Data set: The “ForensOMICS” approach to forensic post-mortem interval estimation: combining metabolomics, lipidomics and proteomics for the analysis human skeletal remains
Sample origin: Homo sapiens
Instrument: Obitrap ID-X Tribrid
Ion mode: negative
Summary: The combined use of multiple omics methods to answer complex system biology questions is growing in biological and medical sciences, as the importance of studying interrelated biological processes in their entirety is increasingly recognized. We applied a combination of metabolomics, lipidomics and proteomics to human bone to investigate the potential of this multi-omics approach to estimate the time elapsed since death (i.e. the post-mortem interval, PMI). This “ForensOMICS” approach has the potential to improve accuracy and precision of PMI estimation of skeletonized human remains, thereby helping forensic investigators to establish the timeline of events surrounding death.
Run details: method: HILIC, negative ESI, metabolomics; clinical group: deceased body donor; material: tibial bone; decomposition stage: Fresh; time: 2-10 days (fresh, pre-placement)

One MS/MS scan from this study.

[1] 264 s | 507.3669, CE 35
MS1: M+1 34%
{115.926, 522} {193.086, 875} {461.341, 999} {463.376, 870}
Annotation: Likely formula C30H52O6 ([M-H]-, ion C30H51O6-). A better scan would help confirm this. Estimated probability 0.75.
Fragment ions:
  m/z 193.086 C11H13O3-
  m/z 463.376 C29H51O4-
